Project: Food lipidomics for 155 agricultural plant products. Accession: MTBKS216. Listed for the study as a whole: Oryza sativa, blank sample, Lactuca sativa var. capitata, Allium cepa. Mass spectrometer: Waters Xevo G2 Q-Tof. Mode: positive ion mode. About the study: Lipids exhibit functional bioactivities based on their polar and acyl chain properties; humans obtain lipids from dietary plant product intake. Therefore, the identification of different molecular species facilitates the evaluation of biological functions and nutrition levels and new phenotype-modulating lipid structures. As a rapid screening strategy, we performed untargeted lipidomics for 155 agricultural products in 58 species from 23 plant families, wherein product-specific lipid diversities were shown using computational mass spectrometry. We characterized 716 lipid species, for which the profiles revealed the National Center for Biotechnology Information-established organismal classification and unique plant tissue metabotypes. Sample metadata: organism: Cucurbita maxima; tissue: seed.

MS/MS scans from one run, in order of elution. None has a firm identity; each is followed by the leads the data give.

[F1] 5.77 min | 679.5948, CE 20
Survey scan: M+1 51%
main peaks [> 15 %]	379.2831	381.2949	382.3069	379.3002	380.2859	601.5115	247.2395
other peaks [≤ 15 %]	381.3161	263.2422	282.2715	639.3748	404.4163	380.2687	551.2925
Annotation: Ion formula C41H79N2O5+; adduct and structure open. This ion alone may not settle the call.

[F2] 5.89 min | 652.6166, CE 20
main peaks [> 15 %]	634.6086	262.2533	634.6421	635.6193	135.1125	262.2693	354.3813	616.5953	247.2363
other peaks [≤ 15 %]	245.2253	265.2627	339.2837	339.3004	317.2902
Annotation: Best ion formula, uncertain: C41H82NO4+. A better scan would help confirm this.

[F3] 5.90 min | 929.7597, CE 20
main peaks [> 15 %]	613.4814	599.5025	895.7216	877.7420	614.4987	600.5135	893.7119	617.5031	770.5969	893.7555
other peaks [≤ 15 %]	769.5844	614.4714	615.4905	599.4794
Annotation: Ion formula C57H102NO8+; adduct and structure open. What was isolated is the M+1 isotope of that ion. (p = 0.95)

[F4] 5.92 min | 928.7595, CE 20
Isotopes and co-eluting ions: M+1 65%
main peaks [> 15 %]	613.4782 [C39H65O5+]	599.4949 [C38H65NO4+•]	489.3423 [C26H49O8+]	895.7294 [C56H97NO7+•]	261.2099 [C17H27NO+•]	769.5966 [C48H81O7+]	599.5325	614.4962 [C35H68NO7+]	617.5168 [C39H69O5+]	317.2464 [C21H33O2+]	770.5975 [C47H80NO7+]	770.5684 [C47H78O8+•]	600.5208 [C35H70NO6+]	894.7377 [C57H98O7+•]
Annotation: Ion formula C57H102NO8+; adduct and structure open. Class: Glycerolipids. A better scan would help confirm this. (p = 0.92)

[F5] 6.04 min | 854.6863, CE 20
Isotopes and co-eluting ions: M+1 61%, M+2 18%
main peaks [> 15 %]	389.2662 [C24H37O4+]	371.2628 [C27H33N+•]	395.3525 [C25H47O3+]	407.2626 [C30H33N+•]	217.1444 [C11H21O4+]	407.2820	135.1227	425.2836 [C31H37O+]	293.1966 [C14H29O6+]	396.3676	390.2686	359.2560 [C23H35O3+]	409.2916 [C31H37+]	205.2068
Annotation: Ion formula C53H92NO7+; adduct and structure open. Class: Steroids and steroid derivatives. A better scan would help confirm this. (p = 0.94)

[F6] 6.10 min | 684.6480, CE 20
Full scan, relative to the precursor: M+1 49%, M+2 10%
main peaks [> 15 %]	666.6356 [C42H84NO4+]	282.2810 [C18H36NO+]	667.6361	282.2655	684.6506 [precursor]	283.2757	300.2896 [C18H38NO2+]	265.2512 [C18H33O+]	264.2782	264.2655
other peaks [≤ 15 %]	668.6636	384.3905	648.6232	339.3222
Annotation: A weak lead: Cer 42:0;O4, C42H85NO5, [M+H]+. A better scan would help confirm this. (p = 0.69)

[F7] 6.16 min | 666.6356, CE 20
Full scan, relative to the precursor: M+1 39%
main peaks [> 15 %]	648.6258 [C42H82NO3+]	648.6527	666.6393 [precursor]	649.6345	280.2647 [C18H34NO+]	262.2497	298.2616	631.5500	630.6268	339.2900 [C21H39O3+]	368.3863 [C24H50NO+]
other peaks [≤ 15 %]	298.2775	263.2575	316.2782
Annotation: Ion C42H84NO4+, likely [M+H]+ of C42H83NO4; structure open. A better scan would help confirm this. (p = 0.92)

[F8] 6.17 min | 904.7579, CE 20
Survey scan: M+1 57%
main peaks [> 15 %]	589.4827 [C37H65O5+]	599.5002 [C39H67O4+]	613.4791	590.4798 [C36H64NO5+]	591.4898	869.7150	337.2718 [C21H37O3+]	600.5063	575.5060 [C37H67O4+]	870.7155 [C54H96NO7+]
other peaks [≤ 15 %]	253.2196	904.7562 [precursor]	745.6005 [C46H81O7+]	277.2183 [C18H29O2+]
Annotation: Best ion formula, uncertain: C55H102NO8+. A better scan would help confirm this. (p = 0.75)

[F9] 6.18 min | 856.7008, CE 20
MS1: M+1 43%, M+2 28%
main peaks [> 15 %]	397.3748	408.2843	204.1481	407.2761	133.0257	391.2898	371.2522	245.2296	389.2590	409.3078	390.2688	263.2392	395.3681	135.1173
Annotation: Ion formula C53H94NO7+; adduct and structure open. A better scan would help confirm this. Some main peaks are unassigned, so the spectrum may be mixed.

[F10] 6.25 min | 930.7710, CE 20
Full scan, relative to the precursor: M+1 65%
main peaks [> 15 %]	617.5112 [C39H69O5+]	599.4955 [C38H65NO4+•]	599.5239 [C36H71O6+]	897.7451 [C56H99NO7+•]
other peaks [≤ 15 %]	601.5131	771.6102 [C48H83O7+]	879.7518 [C53H101NO8+•]	600.4948	613.4854 [C39H65O5+]	895.7250	618.5198 [C39H70O5+•]	615.4980 [C39H67O5+]	337.2751 [C21H37O3+]	602.5160 [C38H68NO4+]
Annotation: Best ion formula, uncertain: C57H104NO8+. (p = 0.74)

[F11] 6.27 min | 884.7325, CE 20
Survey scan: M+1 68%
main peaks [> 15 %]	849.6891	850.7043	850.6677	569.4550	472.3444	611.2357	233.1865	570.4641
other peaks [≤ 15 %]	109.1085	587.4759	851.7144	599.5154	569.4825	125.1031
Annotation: Ion formula C55H98NO7+; adduct and structure open.

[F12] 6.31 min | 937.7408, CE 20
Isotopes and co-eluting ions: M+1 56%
main peaks [> 15 %]	937.7439 [precursor]
other peaks [≤ 15 %]	657.4975	339.2549 [C20H35O4+]	658.5031	619.5174 [C35H71O8+]	602.4754	657.5386 [C40H74NaO5+]	635.5039 [C40H68NaO4+]	620.5085	935.7513	659.5184 [C39H72NaO6+]	655.5185 [C38H71O8+]	599.4772	659.4888
Annotation: Ion formula C57H102NaO8+; adduct and structure open. Class: Glycerolipids. This ion alone may not settle the call. (p = 0.91)

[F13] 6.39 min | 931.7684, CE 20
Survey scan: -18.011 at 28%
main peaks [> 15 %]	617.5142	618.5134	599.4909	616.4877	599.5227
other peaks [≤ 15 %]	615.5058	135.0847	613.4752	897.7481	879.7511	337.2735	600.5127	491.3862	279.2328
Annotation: Best ion formula, uncertain: C57H104NO8+. What was isolated is the M+1 isotope of that ion. (p = 0.67)

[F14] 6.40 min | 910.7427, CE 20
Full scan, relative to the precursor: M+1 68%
main peaks [> 15 %]	599.5010 [C39H67O4+]	615.4973 [C39H67O5+]	877.7261	875.7115 [C57H95O6+]	337.2748 [C21H37O3+]	597.4898 [C39H65O4+]	876.7243 [C57H96O6+•]	895.7334	600.4952	335.2661	555.4276 [C32H59O7+]	617.5180	595.4779 [C35H65NO6+•]	259.1865
Annotation: Best ion formula, uncertain: C57H100NO7+. Class: Glycerolipids. (p = 0.77)

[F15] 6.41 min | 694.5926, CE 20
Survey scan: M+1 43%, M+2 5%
main peaks [> 15 %]	421.3302 [C26H45O4+]	397.3318 [C24H45O4+]	575.4984	576.4957 [C36H66NO4+]	398.3294 [C23H44NO4+]	422.3357
other peaks [≤ 15 %]	159.1057	109.0989	149.1111	263.2284	123.1206	121.1016 [C9H13+]	694.5939 [precursor]	175.1510
Annotation: Best ion formula, uncertain: C42H80NO6+. A better scan would help confirm this. (p = 0.85)
